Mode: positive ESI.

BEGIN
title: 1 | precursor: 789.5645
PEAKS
95.0853:1 [C7H11+],
121.0995:1,
148.0055:1,
165.0873:2 [C8H14NaO2+],
175.1426:1,
182.1270:1,
184.0716:1,
262.1168:1,
291.2117:1 [C22H27+],
315.1649:1,
339.2660:2,
340.2736:1,
357.2750:2,
358.2795:3,
363.0988:1,
374.9740:1,
397.2711:7,
397.3815:1,
398.2688:3,
398.3654:1,
412.3392:1,
415.2807:8,
415.9232:1,
416.2818:2,
435.2981:1,
465.0952:1,
467.3313:1 [C25H48NaO6+],
497.2873:1,
504.3111:1,
647.4853:1,
702.0196:1,
711.3460:1,
787.3356:1,
787.3914:1,
787.5389:2,
789.5644:100 [C48H78NaO7+ (precursor)]
END
[M+Na]+ of C48H78O7; a weak lead is CC(CCC(=O)O)C1CCC2C3C(O)CC4CC(OC(=O)CCC(C)C5CCC6C7CCC8CC(O)CCC8(C)C7CC(O)C56C)CCC4(C)C3CCC12C or something close to it. Confidence 0.58. Retention 13.3 min.
Candidates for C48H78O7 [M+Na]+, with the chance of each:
- CC(CCC(=O)OC1CCC2(C)C(C1)CC(O)C1C2CCC2(C)C(C(C)CCC(=O)O)CCC12)C1CCC2C3C(O)CC4CC(O)CCC4(C)C3CCC12C, p=13%
- CC(CCC(=O)OC1CC2C(CCC3CC(O)CCC32C)C2CCC(C(C)CCC(=O)O)C12C)C1CCC2C3CCC4CC(O)CCC4(C)C3CC(O)C12C, p=5%
- CC(CCC(=O)O)C1CCC2C3C(O)CC4CC(OC(=O)CCC(C)C5CCC6C7CCC8CC(O)CCC8(C)C7CC(O)C56C)CCC4(C)C3CCC12C, p=5%
- other, p=77%

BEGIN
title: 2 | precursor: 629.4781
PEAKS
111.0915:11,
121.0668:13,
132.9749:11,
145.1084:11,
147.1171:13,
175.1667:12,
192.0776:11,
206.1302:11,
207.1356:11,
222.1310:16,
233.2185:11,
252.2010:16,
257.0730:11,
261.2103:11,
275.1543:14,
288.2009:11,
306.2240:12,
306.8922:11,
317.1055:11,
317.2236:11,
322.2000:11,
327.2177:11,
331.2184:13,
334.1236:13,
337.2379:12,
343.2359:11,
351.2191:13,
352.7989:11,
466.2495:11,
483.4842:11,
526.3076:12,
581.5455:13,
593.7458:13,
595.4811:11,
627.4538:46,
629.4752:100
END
Small ions: 147.1171 C11H15+, 111.0915 C6H11N2+. No formula scored well. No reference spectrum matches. Retention 13.3 min.

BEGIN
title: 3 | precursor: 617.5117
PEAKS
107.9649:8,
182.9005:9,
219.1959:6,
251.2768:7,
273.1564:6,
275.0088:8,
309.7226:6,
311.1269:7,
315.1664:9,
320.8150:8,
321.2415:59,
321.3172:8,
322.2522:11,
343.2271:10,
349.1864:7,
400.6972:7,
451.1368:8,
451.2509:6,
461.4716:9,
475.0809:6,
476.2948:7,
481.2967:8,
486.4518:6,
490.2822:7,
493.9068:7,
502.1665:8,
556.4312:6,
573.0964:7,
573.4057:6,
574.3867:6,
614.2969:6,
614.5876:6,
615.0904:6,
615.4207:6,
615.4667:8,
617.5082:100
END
Composition C37H70NaO5+; not identified further. A better scan would help confirm this. Retention 15.7 min.

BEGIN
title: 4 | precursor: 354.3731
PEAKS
58.9426:6,
97.0921:7,
102.0884:6,
107.0908:7,
114.0905:7 [C6H12NO+],
116.1078:11 [C6H14NO+],
121.1038:6,
123.0452:9,
130.1181:7,
136.8626:6,
144.1400:7,
149.1684:8,
156.1377:6 [C9H18NO+],
158.1561:6,
185.0977:7,
186.8868:6,
191.1747:7,
194.0464:7,
203.1413:9,
203.1753:6,
215.1007:7,
233.0026:8,
256.2572:8,
275.1901:6,
282.2685:6,
284.2944:75 [C18H38NO+ loss of C5H10],
286.3070:6,
298.3131:6,
301.8045:7,
310.3171:9,
312.3190:6,
315.1752:6,
321.1529:6,
339.2437:6,
352.3556:8,
354.3737:100 [C23H48NO+ (precursor)]
END
C23H48NO+; most likely C23H47NO as [M+H]+. No structure assigned. Confidence 0.76. Retention 13.8 min.
Candidates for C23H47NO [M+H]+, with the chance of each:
- amylamine-C18:0, CCCCCCCCCCCCCCCCCC(=O)NCCCCC, p=7%
- N-(3-methylbutyl)octadecanamide, CCCCCCCCCCCCCCCCCC(=O)NCCC(C)C, p=4%
- other, p=89%

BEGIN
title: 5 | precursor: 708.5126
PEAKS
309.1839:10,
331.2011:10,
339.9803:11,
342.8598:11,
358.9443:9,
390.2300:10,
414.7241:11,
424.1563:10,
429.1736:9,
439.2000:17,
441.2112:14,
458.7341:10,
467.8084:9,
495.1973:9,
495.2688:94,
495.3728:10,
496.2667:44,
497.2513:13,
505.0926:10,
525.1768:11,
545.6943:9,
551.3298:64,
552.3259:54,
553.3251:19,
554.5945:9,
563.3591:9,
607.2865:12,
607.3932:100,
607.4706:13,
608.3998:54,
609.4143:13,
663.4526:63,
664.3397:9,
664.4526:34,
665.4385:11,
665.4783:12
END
Losses from the precursor: C2H7N to 663.4526. Ranked ion formulas (unconfirmed): C37H75NO9P+ (76% of fragment height). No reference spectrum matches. Retention 15.6 min.

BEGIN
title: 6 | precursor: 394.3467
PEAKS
106.0653:1,
134.0965:24 [C9H12N+],
135.0990:2,
251.1650:1,
322.2517:5 [C23H32N+ (piece *C(C)(C)c1ccc(Nc2ccc(C(C)(C)CC(C)(C)C)cc2)cc1)],
323.2594:7,
324.2621:1,
394.3473:100 [C28H44N+ (precursor)]
END
Likely DODPA, CC(C)(C)CC(C)(C)c1ccc(Nc2ccc(C(C)(C)CC(C)(C)C)cc2)cc1 (C28H43N, [M+H]+). Confidence 0.71. Retention 14.1 min.
Candidates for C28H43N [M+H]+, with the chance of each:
- DODPA, CC(C)(C)CC(C)(C)c1ccc(Nc2ccc(C(C)(C)CC(C)(C)C)cc2)cc1, p=71%
- CCCCCC(C)(C)c1ccc(Nc2ccc(C(C)(C)CCCCC)cc2)cc1, p=12%
- CCC(C)(C)C(C)(C)c1ccc(Nc2ccc(C(C)(C)C(C)(C)CC)cc2)cc1, p=4%
- other, p=13%

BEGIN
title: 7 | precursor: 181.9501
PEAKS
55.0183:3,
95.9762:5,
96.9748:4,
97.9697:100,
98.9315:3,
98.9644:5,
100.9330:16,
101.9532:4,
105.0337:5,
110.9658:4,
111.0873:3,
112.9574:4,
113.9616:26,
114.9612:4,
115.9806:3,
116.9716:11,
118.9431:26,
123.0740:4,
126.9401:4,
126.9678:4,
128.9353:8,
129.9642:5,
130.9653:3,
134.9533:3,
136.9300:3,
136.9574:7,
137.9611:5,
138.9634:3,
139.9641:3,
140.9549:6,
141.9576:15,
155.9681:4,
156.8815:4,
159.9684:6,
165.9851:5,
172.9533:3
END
Likely inorganic or metal-containing ion. Confidence 0.80. Retention 16.6 min.

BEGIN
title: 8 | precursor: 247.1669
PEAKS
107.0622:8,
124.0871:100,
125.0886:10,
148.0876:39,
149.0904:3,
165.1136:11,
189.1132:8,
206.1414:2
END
The ion at 124.0871 would be the monomer if this is a proton-bound dimer. No formula scored well. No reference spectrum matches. Retention 16.2 min.

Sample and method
Listed for the study as a whole: Homo sapiens, Rattus norvegicus
MS platform: maXis
Preparation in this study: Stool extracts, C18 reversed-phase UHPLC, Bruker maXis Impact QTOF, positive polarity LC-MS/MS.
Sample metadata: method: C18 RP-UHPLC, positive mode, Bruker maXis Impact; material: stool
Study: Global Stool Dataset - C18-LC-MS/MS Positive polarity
Tags: Stool
